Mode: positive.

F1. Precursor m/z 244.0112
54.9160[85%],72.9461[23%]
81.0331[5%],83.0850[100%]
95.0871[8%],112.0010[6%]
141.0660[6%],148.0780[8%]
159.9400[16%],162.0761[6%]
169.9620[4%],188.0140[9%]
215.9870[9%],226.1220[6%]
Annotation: No confident formula. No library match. tR 2452 s.

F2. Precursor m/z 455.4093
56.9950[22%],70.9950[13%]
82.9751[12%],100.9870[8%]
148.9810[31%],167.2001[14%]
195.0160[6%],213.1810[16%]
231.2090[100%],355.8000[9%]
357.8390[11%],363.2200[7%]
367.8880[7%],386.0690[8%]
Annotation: Ion formula probably C28H55O4+. tR 2453 s.

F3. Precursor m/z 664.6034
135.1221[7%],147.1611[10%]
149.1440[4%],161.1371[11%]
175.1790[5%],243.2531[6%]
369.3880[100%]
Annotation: Ion formula probably C45H78NO2+. A better scan would help confirm this. Much of the strong signal is not assigned to this ion. tR 2453 s.

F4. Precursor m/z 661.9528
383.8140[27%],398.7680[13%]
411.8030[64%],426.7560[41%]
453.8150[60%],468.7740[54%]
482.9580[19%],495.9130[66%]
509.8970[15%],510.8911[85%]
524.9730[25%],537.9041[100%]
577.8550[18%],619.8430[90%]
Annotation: Likely inorganic or metal-containing ion. tR 2453 s.

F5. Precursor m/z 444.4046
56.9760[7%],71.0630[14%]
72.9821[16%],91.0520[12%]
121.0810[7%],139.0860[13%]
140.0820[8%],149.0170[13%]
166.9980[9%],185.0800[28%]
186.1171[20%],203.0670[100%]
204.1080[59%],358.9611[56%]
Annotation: Ion formula probably C26H54NO4+. Much of the strong signal is not assigned to this ion. tR 2453 s.

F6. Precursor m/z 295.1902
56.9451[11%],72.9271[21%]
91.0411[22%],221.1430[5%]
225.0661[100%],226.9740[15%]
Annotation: Likely siloxane background ion. A better scan would help confirm this. tR 2453 s.

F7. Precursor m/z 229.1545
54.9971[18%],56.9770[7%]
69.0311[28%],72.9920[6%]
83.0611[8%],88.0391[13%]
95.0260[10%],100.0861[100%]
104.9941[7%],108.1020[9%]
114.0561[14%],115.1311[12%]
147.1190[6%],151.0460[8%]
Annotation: Ion formula probably C11H21N2O3+. A better scan would help confirm this. Much of the strong signal is not assigned to this ion. tR 2453 s.

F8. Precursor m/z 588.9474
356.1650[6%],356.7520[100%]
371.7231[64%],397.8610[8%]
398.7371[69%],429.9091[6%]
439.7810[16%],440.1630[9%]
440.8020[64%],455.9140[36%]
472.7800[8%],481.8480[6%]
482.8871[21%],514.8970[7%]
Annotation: Likely inorganic or metal-containing ion. tR 2453 s.

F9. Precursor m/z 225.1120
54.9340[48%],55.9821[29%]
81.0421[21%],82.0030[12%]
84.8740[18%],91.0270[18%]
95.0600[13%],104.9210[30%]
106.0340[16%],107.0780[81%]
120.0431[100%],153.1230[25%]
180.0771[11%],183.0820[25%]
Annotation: The ion is C12H17O4+. A better scan would help confirm this. Much of the strong signal is not assigned to this ion. tR 2453 s.

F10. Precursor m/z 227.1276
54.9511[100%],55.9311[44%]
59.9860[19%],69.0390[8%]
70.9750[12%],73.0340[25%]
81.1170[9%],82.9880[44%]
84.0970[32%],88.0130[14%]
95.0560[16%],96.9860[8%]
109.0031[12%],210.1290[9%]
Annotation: The ion is C12H19O4+. A better scan would help confirm this. Much of the strong signal is not assigned to this ion. tR 2453 s.

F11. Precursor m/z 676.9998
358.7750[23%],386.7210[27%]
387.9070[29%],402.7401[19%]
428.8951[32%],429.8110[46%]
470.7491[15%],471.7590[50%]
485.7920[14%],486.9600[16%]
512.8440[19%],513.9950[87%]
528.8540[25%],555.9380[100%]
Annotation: Likely inorganic or metal-containing ion. tR 2453 s.

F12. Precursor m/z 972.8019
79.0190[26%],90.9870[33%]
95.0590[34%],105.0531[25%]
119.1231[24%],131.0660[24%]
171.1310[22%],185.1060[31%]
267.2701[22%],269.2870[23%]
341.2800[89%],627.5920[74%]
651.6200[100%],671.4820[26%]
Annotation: Ion formula probably C63H106NO6+. tR 2454 s.

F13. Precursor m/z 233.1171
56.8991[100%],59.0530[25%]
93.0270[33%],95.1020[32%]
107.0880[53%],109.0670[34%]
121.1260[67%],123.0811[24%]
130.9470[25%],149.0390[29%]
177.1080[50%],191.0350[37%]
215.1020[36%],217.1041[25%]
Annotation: Ion formula probably C14H17O3+. Another ion of the same compound would help confirm this. Much of the strong signal is not assigned to this ion. tR 2454 s.

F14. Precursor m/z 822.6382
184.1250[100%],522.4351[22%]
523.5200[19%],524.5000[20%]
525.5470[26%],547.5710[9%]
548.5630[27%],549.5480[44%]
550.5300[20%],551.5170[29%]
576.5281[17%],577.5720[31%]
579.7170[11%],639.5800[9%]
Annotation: Fragment formulas: 639.5800 C40H80O3P+, 551.5170 C39H67O+. Tentatively the lipid PC 40:3 (C48H90NO8P, [M+H-H2O]+). tR 2454 s.

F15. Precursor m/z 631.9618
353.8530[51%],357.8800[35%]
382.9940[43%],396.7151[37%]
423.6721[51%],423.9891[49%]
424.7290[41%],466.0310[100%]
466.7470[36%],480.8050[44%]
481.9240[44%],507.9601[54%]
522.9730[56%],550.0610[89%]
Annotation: Likely inorganic or metal-containing ion. tR 2454 s.

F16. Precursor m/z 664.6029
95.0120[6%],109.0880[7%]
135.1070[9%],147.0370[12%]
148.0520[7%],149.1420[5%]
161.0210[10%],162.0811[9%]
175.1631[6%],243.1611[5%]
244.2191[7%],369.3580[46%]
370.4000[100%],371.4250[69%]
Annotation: Ion formula probably C45H78NO2+. tR 2454 s.

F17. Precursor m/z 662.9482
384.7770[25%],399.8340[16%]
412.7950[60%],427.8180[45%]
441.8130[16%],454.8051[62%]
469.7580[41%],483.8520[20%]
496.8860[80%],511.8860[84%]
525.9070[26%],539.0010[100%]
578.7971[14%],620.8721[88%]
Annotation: Likely inorganic or metal-containing ion. tR 2454 s.

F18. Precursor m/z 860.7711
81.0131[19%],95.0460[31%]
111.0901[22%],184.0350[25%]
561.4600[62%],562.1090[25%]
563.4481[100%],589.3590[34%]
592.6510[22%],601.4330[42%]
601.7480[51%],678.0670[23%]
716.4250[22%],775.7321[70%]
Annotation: Ion formula probably C54H102NO6+. Much of the strong signal is not assigned to this ion. tR 2455 s.

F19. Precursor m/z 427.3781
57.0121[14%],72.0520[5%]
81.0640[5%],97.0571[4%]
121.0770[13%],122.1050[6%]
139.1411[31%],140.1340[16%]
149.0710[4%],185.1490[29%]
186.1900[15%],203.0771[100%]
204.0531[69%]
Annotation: The ion is C26H51O4+. A better scan would help confirm this. Much of the strong signal is not assigned to this ion. tR 2455 s.

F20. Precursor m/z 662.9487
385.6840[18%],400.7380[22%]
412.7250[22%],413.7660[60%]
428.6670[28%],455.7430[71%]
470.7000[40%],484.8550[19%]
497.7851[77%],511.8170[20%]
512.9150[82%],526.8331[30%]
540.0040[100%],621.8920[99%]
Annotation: Likely inorganic or metal-containing ion. tR 2456 s.

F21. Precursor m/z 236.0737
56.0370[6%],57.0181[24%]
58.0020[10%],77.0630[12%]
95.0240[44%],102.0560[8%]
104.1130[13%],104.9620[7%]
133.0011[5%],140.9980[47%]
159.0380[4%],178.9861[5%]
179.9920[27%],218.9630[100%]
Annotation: Ion formula probably C12H14NO2S+. A better scan would help confirm this. Much of the strong signal is not assigned to this ion. tR 2456 s.

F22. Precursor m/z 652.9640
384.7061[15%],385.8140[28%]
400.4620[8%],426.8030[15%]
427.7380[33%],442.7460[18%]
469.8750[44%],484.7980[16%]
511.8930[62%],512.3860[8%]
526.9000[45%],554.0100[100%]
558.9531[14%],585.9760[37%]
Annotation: Likely inorganic or metal-containing ion. tR 2456 s.

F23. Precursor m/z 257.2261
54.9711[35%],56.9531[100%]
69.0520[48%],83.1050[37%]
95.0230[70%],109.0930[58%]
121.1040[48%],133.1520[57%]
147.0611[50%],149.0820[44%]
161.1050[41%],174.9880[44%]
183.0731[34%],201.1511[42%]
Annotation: No confident formula. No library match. tR 2456 s.

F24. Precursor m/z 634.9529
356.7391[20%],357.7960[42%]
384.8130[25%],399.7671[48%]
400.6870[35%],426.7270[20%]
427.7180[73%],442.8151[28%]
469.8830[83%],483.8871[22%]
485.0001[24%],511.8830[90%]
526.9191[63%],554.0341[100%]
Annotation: Likely inorganic or metal-containing ion. tR 2456 s.

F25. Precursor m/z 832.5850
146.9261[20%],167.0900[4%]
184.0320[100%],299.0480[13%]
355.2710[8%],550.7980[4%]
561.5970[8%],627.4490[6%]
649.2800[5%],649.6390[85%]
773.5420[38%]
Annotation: Ion formula probably C48H83NO8P+. tR 2456 s.

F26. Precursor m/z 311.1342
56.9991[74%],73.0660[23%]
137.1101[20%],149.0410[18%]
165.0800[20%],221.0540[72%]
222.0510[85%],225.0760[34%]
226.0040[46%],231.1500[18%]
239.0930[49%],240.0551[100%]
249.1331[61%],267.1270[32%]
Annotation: Likely siloxane background ion. A better scan would help confirm this. tR 2456 s.

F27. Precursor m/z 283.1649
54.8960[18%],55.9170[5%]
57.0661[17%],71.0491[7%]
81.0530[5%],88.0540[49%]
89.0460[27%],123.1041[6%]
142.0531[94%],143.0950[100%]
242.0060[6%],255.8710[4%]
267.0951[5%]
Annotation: Ion formula probably C14H23N2O4+. A better scan would help confirm this. tR 2456 s.

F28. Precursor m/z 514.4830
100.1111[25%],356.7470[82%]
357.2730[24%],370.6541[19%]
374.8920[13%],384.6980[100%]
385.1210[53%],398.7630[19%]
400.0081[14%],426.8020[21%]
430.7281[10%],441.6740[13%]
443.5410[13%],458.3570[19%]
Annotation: Ion formula probably C31H64NO4+. A better scan would help confirm this. Much of the strong signal is not assigned to this ion. tR 2456 s.

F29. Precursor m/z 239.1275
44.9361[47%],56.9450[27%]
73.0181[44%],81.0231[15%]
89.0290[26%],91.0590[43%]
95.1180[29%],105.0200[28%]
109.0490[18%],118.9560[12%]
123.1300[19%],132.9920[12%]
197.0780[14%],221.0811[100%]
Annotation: No confident formula. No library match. tR 2456 s.

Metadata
Source: Homo sapiens
Mass spectrometer: Orbitrap Eclipse
Method: MS/MS in quadrupole linear ion trap
Material: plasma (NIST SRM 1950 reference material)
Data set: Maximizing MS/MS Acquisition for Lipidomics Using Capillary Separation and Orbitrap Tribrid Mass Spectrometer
